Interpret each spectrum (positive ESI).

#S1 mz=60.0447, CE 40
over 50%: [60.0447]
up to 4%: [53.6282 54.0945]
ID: Composition C2H6NO+; not identified further. Possibly formed in the source. Elutes at 20.9 min.

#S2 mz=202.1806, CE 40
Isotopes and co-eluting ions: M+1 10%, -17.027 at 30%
over 50%: [102.0916 [C5H12NO+] 202.1807 [C11H24NO2+ precursor]]
4 to 15%: [62.0603 [C2H8NO+] 85.0650 [C5H9O+]]
up to 4%: [57.0700 [C4H9+] 107.0855 [C8H11+] 123.1172 [C9H15+] 167.1075]
ID: Tentatively 4-Hydroxy-1-(2-hydroxyethyl)-2,2,6,6-tetramethylpiperidine, CC1(C)CC(O)CC(C)(C)N1CCO or a related isomer (C11H23NO2, [M+H]+). Elutes at 20.9 min.
Structure candidates for C11H23NO2 [M+H]+, most likely first: 4-Hydroxy-1-(2-hydroxyethyl)-2,2,6,6-tetramethylpiperidine, CC1(C)CC(O)CC(C)(C)N1CCO: 0.39; 1-(2-hydroxyethyl)-2,2,5,6-tetramethylpiperidin-4-ol, CC1C(O)CC(C)(C)N(CCO)C1C: 0.04; 1-(2-hydroxyethyl)-2,2,5,5-tetramethylpiperidin-4-ol, CC1(C)CN(CCO)C(C)(C)CC1O: 0.04; not listed: 0.53

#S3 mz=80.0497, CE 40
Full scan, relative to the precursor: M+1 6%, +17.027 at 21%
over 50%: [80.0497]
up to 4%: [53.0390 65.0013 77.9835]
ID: Composition C5H6N+; not identified further. Elutes at 20.9 min.

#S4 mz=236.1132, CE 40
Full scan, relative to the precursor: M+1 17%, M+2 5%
over 50%: [159.0653 [C7H11O4+]]
15 to 50%: [57.0701 [C4H9+] 68.9998 88.0554 146.9883 219.1135]
ID: [M+NH4]+ of C9H14O6; best candidate, uncertain: triacetin, CC(=O)OCC(COC(C)=O)OC(C)=O. Elutes at 20.9 min.
Structure candidates for C9H14O6 [M+NH4]+, most likely first: triacetin, CC(=O)OCC(COC(C)=O)OC(C)=O: 0.61; not listed: 0.39

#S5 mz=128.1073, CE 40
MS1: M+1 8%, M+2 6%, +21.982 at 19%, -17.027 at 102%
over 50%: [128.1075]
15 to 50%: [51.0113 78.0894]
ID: Ion formula probably C7H14NO+. Possibly formed in the source. Elutes at 20.9 min.

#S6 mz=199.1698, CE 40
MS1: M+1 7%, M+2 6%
over 50%: [69.0701 [C5H9+] 111.1170 [C8H15+]]
15 to 50%: [55.0545 [C4H7+]]
4 to 15%: [57.0704 [C4H9+] 71.0495 [C4H7O+] 74.0968 81.0702 [C6H9+] 83.0857 [C6H11+] 158.1547 199.1690 [C12H23O2+ precursor]]
ID: Ion C12H23O2+, likely [M+H]+ of C12H22O2; structure open. Elutes at 20.9 min.

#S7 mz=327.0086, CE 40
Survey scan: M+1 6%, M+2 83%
over 50%: [98.9844]
15 to 50%: [174.9922]
4 to 15%: [57.0702 [C4H9+] 89.0598 133.0860 233.0366 250.9998 [C6H14Cl2O4P+]]
ID: Ion formula probably C9H19Cl3O4P+. Elutes at 21.0 min.
Structure candidates for C9H18Cl3O4P [M+H]+, most likely first: Tris(1-chloro-2-propyl)phosphate, CC(CCl)OP(=O)(OC(C)CCl)OC(C)CCl: 0.30; Tris(2-chloropropyl) phosphate, CC(Cl)COP(=O)(OCC(C)Cl)OCC(C)Cl: 0.04; not listed: 0.66

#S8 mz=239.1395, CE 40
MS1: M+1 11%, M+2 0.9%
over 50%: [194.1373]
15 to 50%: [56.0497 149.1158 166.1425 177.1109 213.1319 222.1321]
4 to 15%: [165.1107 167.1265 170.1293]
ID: Ion formula probably C12H19N2O3+. This ion alone may not settle the call. Some main peaks are unassigned, so the spectrum may be mixed. Elutes at 21.0 min.

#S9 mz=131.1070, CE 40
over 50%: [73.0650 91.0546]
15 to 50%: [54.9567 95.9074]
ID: Ion C7H15O2+, likely [M+H]+ of C7H14O2; structure open. The spectrum may be mixed. Elutes at 21.0 min.

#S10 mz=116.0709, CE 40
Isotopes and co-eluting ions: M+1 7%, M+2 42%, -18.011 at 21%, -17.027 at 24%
over 50%: [70.0654 [C4H8N+] 116.0710 [C5H10NO2+ precursor]]
15 to 50%: [67.0796 72.0809 [C4H10N+] 74.9279 77.9495 85.0290 [C4H5O2+]]
ID: Ion C5H10NO2+, likely [M+H]+ of C5H9NO2; structure open. Elutes at 21.0 min.
Structure candidates for C5H9NO2 [M+H]+, most likely first: Proline, O=C(O)C1CCCN1: 0.35; 3-amino-4,4-dimethyloxetan-2-one, CC1(C)OC(=O)C1N: 0.07; 3-amino-5-methyloxolan-2-one, CC1CC(N)C(=O)O1: 0.05; not listed: 0.53

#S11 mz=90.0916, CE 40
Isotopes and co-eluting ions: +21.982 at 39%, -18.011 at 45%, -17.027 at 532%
over 50%: [72.0810 [C4H10N+] 90.0915 [C4H12NO+ precursor]]
4 to 15%: [59.1627 60.7513 63.1227]
ID: [M+H]+ of C4H11NO, probably Dimethylethanolamine, CN(C)CCO. This scan alone may not settle the call. Elutes at 21.0 min.
Structure candidates for C4H11NO [M+H]+, most likely first: Dimethylethanolamine, CN(C)CCO: 0.76; not listed: 0.24

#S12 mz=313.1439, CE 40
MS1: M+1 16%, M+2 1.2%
over 50%: [91.0544 [C7H7+]]
15 to 50%: [149.0236 [C8H5O3+]]
4 to 15%: [193.1339]
ID: [M+H]+ of C19H20O4; probably Benzyl butyl phthalate, CCCCOC(=O)c1ccccc1C(=O)OCc1ccccc1 or a near isomer. Class: Benzene and substituted derivatives. Elutes at 21.0 min.
Structure candidates for C19H20O4 [M+H]+, most likely first: Benzyl butyl phthalate, CCCCOC(=O)c1ccccc1C(=O)OCc1ccccc1: 0.85; not listed: 0.15

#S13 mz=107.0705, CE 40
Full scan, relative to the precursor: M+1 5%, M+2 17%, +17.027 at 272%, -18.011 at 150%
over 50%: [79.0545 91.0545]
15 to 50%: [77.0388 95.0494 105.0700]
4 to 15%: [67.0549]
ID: Ion formula probably C4H11O3+. This scan alone may not settle the call. Some main peaks are unassigned, so the spectrum may be mixed. Elutes at 21.0 min.

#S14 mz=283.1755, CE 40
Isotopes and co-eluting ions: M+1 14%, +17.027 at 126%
over 50%: [89.0599 [C4H9O2+] 133.0861 [C6H13O3+]]
15 to 50%: [177.1129 [C8H17O4+] 193.1338]
4 to 15%: [81.0700 [C6H9+] 95.0852 [C7H11+] 103.0106 114.0206 124.9169 165.1389]
ID: [M+H]+ of C12H26O7; probably Hexaethylene glycol, OCCOCCOCCOCCOCCOCCO or a near isomer. Elutes at 21.0 min.
Structure candidates for C12H26O7 [M+H]+, most likely first: Hexaethylene glycol, OCCOCCOCCOCCOCCOCCO: 0.45; not listed: 0.55

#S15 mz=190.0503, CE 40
over 50%: [149.0237 [C8H5O3+]]
15 to 50%: [98.0603 116.0709]
4 to 15%: [121.0285 [C7H5O2+]]
ID: Ion formula probably C10H8NO3+. The spectrum may be mixed. Elutes at 21.1 min.

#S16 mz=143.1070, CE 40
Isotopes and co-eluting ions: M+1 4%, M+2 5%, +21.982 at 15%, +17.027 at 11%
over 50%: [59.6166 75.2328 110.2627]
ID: Composition C8H15O2+; not identified further. This scan alone may not settle the call. Elutes at 21.1 min.

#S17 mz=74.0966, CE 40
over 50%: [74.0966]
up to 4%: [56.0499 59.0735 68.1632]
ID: Composition C4H12N+; not identified further. This scan alone may not settle the call. The spectrum may be mixed. Elutes at 21.1 min.

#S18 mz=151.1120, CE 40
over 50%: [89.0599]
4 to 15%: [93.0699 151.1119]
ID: Composition C10H15O+; not identified further. Some main peaks are unassigned, so the spectrum may be mixed. The spectrum may be mixed. Elutes at 21.1 min.

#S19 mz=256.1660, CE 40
over 50%: [89.0600 193.1340 [C11H17N2O+] 239.1478]
15 to 50%: [133.0865]
4 to 15%: [57.0702 [C4H9+] 105.0329 [C7H5O+] 110.9534 125.8481 165.1388 [C10H17N2+] 183.1023 [C10H15O3+]]
ID: Ion formula probably C12H22N3O3+. This spectrum alone may not be enough to confirm it. The spectrum may be mixed. Elutes at 21.1 min.

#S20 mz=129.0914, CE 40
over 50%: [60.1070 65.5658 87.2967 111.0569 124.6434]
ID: Ion formula probably C7H13O2+. This ion alone may not settle the call. The spectrum may be mixed. Elutes at 21.1 min.

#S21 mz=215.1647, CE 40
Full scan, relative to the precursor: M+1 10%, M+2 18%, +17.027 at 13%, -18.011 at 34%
over 50%: [108.9806 127.1119 [C8H15O+]]
15 to 50%: [57.0701 [C4H9+] 71.0491 [C4H7O+] 73.0649 [C4H9O+] 91.9541 95.0859 [C7H11+] 109.1009 [C8H13+] 109.9650 121.0286]
ID: Ion C12H23O3+, likely [M+H]+ of C12H22O3; structure open. Elutes at 21.1 min.
Structure candidates for C12H22O3 [M+H]+, most likely first: CCCCCCCC(=O)OCC=CCO (in silico): 0.11; not listed: 0.89

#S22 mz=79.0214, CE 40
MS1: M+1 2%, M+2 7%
over 50%: [63.9980 79.0214 [C2H7OS+ precursor]]
15 to 50%: [61.0110 [C2H5S+]]
4 to 15%: [62.0188]
ID: [M+H]+ of C2H6OS; probably Dimethyl sulfoxide, C[S+](C)[O-] or a near isomer. Elutes at 21.1 min.
Structure candidates for C2H6OS [M+H]+, most likely first: Dimethyl sulfoxide, C[S+](C)[O-]: 0.45; not listed: 0.55

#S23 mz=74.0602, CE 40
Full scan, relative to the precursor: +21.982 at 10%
over 50%: [74.0602 [C3H8NO+ precursor]]
up to 4%: [56.0498 [C3H6N+] 57.0338 [C3H5O+] 57.0449 67.4157]
ID: Ion C3H8NO+, likely [M+H]+ of C3H7NO; structure open. Elutes at 21.1 min.
Structure candidates for C3H7NO [M+H]+, most likely first: Aminoacetone, CC(=O)CN: 0.31; not listed: 0.69

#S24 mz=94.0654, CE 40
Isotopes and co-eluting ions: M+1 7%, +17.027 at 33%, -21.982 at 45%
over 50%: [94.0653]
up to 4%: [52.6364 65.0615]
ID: Ion formula probably C6H8N+. Possibly formed in the source. Elutes at 21.1 min.

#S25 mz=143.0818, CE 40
over 50%: [143.0818 [C6H11N2O2+ precursor]]
4 to 15%: [50.2558 109.6892 115.0868 [C5H11N2O+]]
ID: Ion C6H11N2O2+, likely [M+H]+ of C6H10N2O2; structure open. This scan alone may not settle the call. The spectrum may be mixed. Elutes at 21.1 min.

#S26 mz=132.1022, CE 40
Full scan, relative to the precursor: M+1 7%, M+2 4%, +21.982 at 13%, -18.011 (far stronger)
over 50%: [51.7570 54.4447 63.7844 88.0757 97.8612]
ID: Composition C6H14NO2+; not identified further. This ion alone may not settle the call. Some main peaks are unassigned, so the spectrum may be mixed. Elutes at 21.1 min.

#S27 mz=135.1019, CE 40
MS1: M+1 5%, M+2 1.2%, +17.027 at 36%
over 50%: [73.0649 [C4H9O+]]
15 to 50%: [88.6131 105.0116]
ID: Composition C6H15O3+; not identified further. This ion alone may not settle the call. Elutes at 21.1 min.

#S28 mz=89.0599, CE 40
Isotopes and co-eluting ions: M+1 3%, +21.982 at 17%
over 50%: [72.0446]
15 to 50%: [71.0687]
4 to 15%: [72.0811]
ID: Composition C4H9O2+; not identified further. Possibly formed in the source. Elutes at 21.1 min.

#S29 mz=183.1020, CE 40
over 50%: [98.9845]
15 to 50%: [81.0703 [C6H9+] 95.0859 [C7H11+] 99.0444 [C5H7O2+] 105.0338 [C7H5O+] 109.1017 [C8H13+] 123.0812 [C8H11O+] 127.0163 155.1068 [C9H15O2+] 183.1025 [C10H15O3+ precursor]]
ID: Composition C10H15O3+; not identified further. The spectrum may be mixed. Elutes at 21.2 min.

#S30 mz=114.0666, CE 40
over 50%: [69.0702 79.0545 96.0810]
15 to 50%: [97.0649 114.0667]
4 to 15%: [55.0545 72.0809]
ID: Composition C4H8N3O+; not identified further. This scan alone may not settle the call. The spectrum may be mixed. Elutes at 21.2 min.

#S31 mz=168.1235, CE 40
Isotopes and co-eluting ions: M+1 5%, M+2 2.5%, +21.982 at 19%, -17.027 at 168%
over 50%: [89.0600 [C4H9O2+]]
15 to 50%: [151.0969 [C6H15O4+]]
4 to 15%: [98.0604 107.0708 [C4H11O3+] 123.0115 133.0865 [C6H13O3+]]
ID: Tentatively Triethylene glycol, OCCOCCOCCO or a related isomer (C6H14O4, [M+NH4]+). Elutes at 21.2 min.
Structure candidates for C6H14O4 [M+NH4]+, most likely first: Triethylene glycol, OCCOCCOCCO: 0.49; not listed: 0.51

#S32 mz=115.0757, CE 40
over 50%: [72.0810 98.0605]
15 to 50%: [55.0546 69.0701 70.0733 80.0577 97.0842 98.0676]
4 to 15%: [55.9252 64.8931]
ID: Ion C6H11O2+, likely [M+H]+ of C6H10O2; structure open. The spectrum may be mixed. Elutes at 21.2 min.

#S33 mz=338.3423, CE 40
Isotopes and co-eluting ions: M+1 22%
over 50%: [338.3424 [C22H44NO+ precursor]]
15 to 50%: [57.0702 [C4H9+] 69.0701 [C5H9+] 83.0857 [C6H11+] 97.1014 [C7H13+] 321.3156 [C22H41O+]]
4 to 15%: [55.0547 [C4H7+] 71.0857 [C5H11+] 95.0858 [C7H11+] 303.3053 [C22H39+]]
ID: Ion C22H44NO+, likely [M+H]+ of C22H43NO; structure open. Elutes at 21.2 min.

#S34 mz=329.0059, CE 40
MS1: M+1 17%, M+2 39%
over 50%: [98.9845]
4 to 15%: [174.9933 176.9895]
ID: Ion formula probably C9H19Cl3O4P+. What was isolated is the M+2 isotope of that ion. Elutes at 21.2 min.

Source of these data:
Instrument: Thermo Q Exactive HF-X Orbitrap
Study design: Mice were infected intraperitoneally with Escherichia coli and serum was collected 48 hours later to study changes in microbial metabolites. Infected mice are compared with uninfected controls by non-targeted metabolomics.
Run type: pooled QC
Method: positive ion data-dependent MS/MS
Run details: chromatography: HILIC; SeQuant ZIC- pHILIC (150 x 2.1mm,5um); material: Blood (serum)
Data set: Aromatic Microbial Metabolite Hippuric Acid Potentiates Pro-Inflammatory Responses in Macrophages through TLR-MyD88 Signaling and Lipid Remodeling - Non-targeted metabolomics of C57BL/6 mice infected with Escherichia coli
